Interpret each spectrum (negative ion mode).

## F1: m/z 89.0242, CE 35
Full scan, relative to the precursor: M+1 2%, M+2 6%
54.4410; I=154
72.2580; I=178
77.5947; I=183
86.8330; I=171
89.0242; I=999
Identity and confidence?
Best ion formula, uncertain: C3H5O3-. May be an in-source fragment. tR 3.6 min.

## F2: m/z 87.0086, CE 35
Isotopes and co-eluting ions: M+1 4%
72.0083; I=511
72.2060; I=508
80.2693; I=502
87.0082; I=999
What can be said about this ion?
Ion formula C3H3O3-; adduct and structure open. May be an in-source fragment. Much of the strong signal is not assigned to this ion. tR 3.6 min.

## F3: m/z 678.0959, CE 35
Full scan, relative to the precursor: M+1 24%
78.9588; I=999 = O3P-
78.9611; I=265
96.9693; I=285 = H2O4P-
111.0196; I=372 = C4H3N2O2-
158.9251; I=851
272.9572; I=466
384.9850; I=641
402.9945; I=472
463.8716; I=251
678.0981; I=987 = C20H30N3O19P2- precursor
What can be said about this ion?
[M-H]- of C20H31N3O19P2; a weak lead is UDP-N-acetylmuramic acid, CC(=O)NC1C(OP(=O)(O)OP(=O)(O)OCC2OC(n3ccc(=O)[nH]c3=O)C(O)C2O)OC(CO)C(O)C1OC(C)C(=O)O or something close to it. Likely class: Pyrimidine nucleotides. Confidence 0.52. tR 3.6 min.
Structure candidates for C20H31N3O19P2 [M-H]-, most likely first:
UDP-N-acetylmuramic acid, CC(=O)NC1C(OP(=O)(O)OP(=O)(O)OCC2OC(n3ccc(=O)[nH]c3=O)C(O)C2O)OC(CO)C(O)C1OC(C)C(=O)O 0.40
CC(=O)NC1C(OP(=O)(O)OP(=O)(O)OCC2OC(n3ccc(=O)[nH]c3=O)C(O)C2O)OC(CO)C(O)C1OC(=O)CCO 0.07
something else 0.53

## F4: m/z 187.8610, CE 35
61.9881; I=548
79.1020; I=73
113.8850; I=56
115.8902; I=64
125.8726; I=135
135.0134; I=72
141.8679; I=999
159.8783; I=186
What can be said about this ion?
Reads as inorganic or metal-containing ion. A better scan would help confirm this. Confidence 0.78. tR 3.7 min.

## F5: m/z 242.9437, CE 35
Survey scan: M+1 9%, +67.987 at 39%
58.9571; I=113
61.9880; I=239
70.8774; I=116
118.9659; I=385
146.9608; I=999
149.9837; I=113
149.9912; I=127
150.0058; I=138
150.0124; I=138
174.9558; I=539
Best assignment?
Reads as inorganic or metal-containing ion. Confidence 0.80. tR 3.7 min.

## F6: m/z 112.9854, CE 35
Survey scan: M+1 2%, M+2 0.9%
56.9406; I=27
61.9070; I=21
68.9955; I=999 = CF3- (CO2 lost)
84.9904; I=33
92.0857; I=20
92.9481; I=26
112.9851; I=35 = C2F3O2- precursor
What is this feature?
[M-H]- of C2HF3O2; a weak lead is Trifluoroacetic acid, O=C(O)C(F)(F)F or something close to it. Likely class: Carboxylic acids and derivatives. Confidence 0.51. tR 3.7 min.
Structure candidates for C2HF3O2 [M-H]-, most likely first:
Trifluoroacetic acid, O=C(O)C(F)(F)F 0.48
something else 0.52

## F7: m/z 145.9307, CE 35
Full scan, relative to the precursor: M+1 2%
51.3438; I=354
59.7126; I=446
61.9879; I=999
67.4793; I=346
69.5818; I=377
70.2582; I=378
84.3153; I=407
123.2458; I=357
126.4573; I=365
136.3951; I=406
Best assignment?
Reads as inorganic or metal-containing ion. A better scan would help confirm this. Confidence 0.76. tR 3.7 min.

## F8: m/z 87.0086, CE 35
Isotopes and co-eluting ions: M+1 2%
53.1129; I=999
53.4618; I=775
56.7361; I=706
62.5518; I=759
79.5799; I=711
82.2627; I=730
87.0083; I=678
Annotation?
Best ion formula, uncertain: C3H3O3-. May be an in-source fragment. Much of the strong signal is not assigned to this ion. tR 3.7 min.

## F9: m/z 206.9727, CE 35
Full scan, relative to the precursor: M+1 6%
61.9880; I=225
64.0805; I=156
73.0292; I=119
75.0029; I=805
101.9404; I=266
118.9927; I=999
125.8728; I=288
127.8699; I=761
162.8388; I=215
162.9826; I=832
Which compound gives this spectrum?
Reads as inorganic or metal-containing ion. Confidence 0.80. tR 3.7 min.

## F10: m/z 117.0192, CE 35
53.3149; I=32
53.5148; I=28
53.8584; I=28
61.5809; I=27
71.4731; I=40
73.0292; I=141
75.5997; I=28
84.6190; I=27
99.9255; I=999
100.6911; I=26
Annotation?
Ion formula C4H5O4-; adduct and structure open. Much of the strong signal is not assigned to this ion. The spectrum may be mixed. tR 3.7 min.

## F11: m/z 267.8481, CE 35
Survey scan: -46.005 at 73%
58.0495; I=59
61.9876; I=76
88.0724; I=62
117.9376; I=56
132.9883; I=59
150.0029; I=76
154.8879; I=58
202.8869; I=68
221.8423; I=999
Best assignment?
Reads as inorganic or metal-containing ion. A better scan would help confirm this. Confidence 0.78. tR 3.7 min.

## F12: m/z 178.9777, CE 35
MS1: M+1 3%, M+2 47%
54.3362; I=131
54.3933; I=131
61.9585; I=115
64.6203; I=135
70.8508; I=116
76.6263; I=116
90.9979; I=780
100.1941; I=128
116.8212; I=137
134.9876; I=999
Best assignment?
Reads as inorganic or metal-containing ion. A better scan would help confirm this. Confidence 0.78. tR 3.7 min.

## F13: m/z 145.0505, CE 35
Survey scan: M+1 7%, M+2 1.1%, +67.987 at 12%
57.0343; I=870 = C3H5O- (C3H4O3 lost)
59.0134; I=206 = C2H3O2- (C4H6O2 lost)
71.0133; I=180 = C3H3O2- (C3H6O2 lost)
83.0498; I=381 = C5H7O- (CH2O3 lost)
99.0447; I=216 = C5H7O2- (CH2O2 lost)
99.9255; I=189
100.9333; I=999
101.0603; I=466 = C5H9O2- (CO2 lost)
127.0394; I=496 = C6H7O3- (H2O lost)
145.0502; I=345 = C6H9O4- precursor
What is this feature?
Ion formula C6H9O4-; adduct and structure open. Confidence 0.98. tR 3.7 min.

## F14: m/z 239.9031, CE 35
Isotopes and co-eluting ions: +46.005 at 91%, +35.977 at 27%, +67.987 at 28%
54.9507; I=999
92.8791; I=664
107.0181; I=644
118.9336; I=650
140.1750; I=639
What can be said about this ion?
Reads as inorganic or metal-containing ion. Confidence 0.65. tR 3.8 min.

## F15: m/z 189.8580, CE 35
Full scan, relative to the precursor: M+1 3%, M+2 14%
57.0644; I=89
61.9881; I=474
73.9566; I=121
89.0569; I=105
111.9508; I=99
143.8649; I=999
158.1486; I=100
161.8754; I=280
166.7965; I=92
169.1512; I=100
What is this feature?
Reads as inorganic or metal-containing ion. A better scan would help confirm this. Confidence 0.78. tR 3.8 min.

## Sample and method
Source: Vibrio cholerae
Acquired on: Thermo Fusion Orbitrap
This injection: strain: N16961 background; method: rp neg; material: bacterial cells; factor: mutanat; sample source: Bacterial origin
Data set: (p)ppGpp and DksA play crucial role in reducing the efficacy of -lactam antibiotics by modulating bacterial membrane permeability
